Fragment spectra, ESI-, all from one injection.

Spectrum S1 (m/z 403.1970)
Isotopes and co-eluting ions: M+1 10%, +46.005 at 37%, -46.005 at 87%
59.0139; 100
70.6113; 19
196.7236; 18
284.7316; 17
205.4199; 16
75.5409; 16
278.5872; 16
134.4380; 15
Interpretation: Ion formula C19H31O9-; adduct and structure open. This scan alone may not settle the call. Some main peaks are unassigned, so the spectrum may be mixed. It comes off at 15.9 min. Collision energy 30.

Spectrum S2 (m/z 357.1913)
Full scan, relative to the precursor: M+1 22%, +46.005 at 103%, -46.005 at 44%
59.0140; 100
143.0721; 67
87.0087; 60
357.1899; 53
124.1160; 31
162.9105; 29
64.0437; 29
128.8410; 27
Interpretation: Ion formula C18H29O7-; adduct and structure open. This scan alone may not settle the call. It comes off at 16.0 min. Collision energy 30.
Annotated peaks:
- m/z 59.0140 C2H3O2-
- m/z 87.0087 C3H3O3-
- m/z 143.0721 C7H11O3-
- m/z 357.1899 C18H29O7- (precursor)

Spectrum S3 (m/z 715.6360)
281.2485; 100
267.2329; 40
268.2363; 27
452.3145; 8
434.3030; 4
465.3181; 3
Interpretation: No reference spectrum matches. Formula candidates: C43H88O5P-, score 0.38; C45H83N2O4-, score 0.13. The spectrum may be mixed. It comes off at 16.1 min. Collision energy 30.

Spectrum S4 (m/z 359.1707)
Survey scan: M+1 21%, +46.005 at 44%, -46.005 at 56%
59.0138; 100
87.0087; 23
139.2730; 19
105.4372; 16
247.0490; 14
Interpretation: Ion formula C17H27O8-; adduct and structure open. It comes off at 16.1 min. Collision energy 30.
Annotated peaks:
- m/z 59.0138 C2H3O2-
- m/z 87.0087 C3H3O3-

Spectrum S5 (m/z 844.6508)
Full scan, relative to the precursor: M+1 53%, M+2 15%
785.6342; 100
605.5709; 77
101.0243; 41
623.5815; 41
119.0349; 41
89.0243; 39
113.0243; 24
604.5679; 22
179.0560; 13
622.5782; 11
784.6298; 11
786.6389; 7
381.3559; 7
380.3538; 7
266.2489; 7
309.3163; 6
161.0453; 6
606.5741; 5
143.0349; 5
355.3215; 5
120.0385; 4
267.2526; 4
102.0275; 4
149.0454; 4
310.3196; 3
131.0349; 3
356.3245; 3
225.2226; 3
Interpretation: C47H90NO11-; most likely C45H87NO9 as [M+CH3COO]-. No structure assigned. It comes off at 16.1 min. Collision energy 30.

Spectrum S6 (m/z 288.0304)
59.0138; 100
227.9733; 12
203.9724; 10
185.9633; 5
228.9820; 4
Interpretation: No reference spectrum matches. Formula candidates: C11H12Cl2N3O2-, score 0.08. The spectrum may be mixed. It comes off at 16.0 min. Collision energy 30.

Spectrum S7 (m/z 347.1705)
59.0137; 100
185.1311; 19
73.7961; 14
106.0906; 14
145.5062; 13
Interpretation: Ion formula C16H27O8-; adduct and structure open. The spectrum may be mixed. It comes off at 15.9 min. Collision energy 30.
Annotated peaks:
- m/z 59.0137 C2H3O2-

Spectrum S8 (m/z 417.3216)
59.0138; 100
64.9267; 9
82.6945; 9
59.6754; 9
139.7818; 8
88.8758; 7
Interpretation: Ion formula C23H45O6-; adduct and structure open. The spectrum may be mixed. It comes off at 15.8 min. Collision energy 30.
Annotated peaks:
- m/z 59.0138 C2H3O2-

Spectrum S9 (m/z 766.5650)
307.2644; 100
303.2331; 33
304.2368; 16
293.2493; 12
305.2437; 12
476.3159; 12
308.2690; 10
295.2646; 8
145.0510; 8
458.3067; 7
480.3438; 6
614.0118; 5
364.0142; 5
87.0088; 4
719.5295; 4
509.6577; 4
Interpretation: Best ion formula, uncertain: C44H79NO7P-. It comes off at 16.1 min. Collision energy 30.

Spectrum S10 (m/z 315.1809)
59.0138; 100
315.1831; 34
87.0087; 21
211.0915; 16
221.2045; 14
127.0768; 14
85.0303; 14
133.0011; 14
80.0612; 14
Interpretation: Best ion formula, uncertain: C16H27O6-. The spectrum may be mixed. It comes off at 15.9 min. Collision energy 30.
Annotated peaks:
- m/z 59.0138 C2H3O2-
- m/z 85.0303 C4H5O2-
- m/z 87.0087 C3H3O3-
- m/z 127.0768 C7H11O2-
- m/z 315.1831 C16H27O6- (precursor)

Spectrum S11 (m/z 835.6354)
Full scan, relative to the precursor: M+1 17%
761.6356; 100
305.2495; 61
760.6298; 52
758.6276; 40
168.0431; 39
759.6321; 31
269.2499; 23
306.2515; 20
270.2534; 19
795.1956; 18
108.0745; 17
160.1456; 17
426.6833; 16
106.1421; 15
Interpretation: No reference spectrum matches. Formula: undetermined. Mass differences fit C2H2O3 to 761.6356. It comes off at 16.0 min. Collision energy 30.

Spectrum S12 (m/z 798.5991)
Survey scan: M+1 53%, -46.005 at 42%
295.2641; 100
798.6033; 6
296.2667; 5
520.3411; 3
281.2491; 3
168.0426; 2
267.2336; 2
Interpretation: Best ion formula, uncertain: C45H85NO8P-. Likely class: Glycerophospholipids. It comes off at 15.9 min. Collision energy 30.
Annotated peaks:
- m/z 295.2641 C19H35O2-
- m/z 798.6033 C45H85NO8P- (precursor)

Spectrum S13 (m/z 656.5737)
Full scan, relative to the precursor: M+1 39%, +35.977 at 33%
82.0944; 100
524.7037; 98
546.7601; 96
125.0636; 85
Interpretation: Best ion formula, uncertain: C39H76NO6-. What was isolated is the M+2 isotope of that ion. It comes off at 15.9 min. Collision energy 30.

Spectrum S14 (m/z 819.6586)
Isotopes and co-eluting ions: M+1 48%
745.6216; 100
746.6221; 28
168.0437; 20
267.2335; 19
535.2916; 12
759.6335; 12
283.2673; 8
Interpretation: Likely the lipid SM 38:0;O2 (C43H89N2O6P, [M+CH3COO]-). It comes off at 15.9 min. Collision energy 30.
Annotated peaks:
- m/z 168.0437 C4H11NO4P-
- m/z 267.2335 C17H31O2-
- m/z 745.6216 C42H86N2O6P-

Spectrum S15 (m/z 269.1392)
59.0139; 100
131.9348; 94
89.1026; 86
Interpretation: Best ion formula, uncertain: C14H21O5-. This scan alone may not settle the call. The spectrum may be mixed. It comes off at 16.1 min. Collision energy 30.

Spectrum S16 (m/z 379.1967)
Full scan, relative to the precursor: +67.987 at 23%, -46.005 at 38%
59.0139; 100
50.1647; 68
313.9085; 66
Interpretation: Best ion formula, uncertain: C17H31O9-. This scan alone may not settle the call. Some main peaks are unassigned, so the spectrum may be mixed. It comes off at 15.9 min. Collision energy 30.

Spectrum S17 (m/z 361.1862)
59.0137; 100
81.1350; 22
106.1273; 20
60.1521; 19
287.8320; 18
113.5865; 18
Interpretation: Ion formula C17H29O8-; adduct and structure open. The spectrum may be mixed. It comes off at 15.9 min. Collision energy 30.
Annotated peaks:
- m/z 59.0137 C2H3O2-

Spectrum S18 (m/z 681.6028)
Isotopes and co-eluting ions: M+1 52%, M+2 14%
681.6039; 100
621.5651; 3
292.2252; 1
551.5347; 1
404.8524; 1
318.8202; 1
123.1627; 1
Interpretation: Reads as inorganic or metal-containing ion. It comes off at 16.0 min. Collision energy 30.

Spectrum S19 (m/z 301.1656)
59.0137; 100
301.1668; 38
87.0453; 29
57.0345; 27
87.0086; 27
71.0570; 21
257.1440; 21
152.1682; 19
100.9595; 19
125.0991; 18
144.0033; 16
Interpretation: Ion formula C15H25O6-; adduct and structure open. This scan alone may not settle the call. The spectrum may be mixed. It comes off at 15.8 min. Collision energy 30.
Annotated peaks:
- m/z 57.0345 C3H5O-
- m/z 59.0137 C2H3O2-
- m/z 87.0086 C3H3O3-
- m/z 87.0453 C4H7O2-
- m/z 301.1668 C15H25O6- (precursor)

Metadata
Organism: Caenorhabditis elegans
Mass spectrometer: Thermo Orbitrap ID-X Tribrid
Method: negative mode lipidomics, C18
Genotype: wild type
Time: day 1 adult
Material: whole worms (day 1 adults)
Medium: NGM plates with OP50, 51 mM NaCl
This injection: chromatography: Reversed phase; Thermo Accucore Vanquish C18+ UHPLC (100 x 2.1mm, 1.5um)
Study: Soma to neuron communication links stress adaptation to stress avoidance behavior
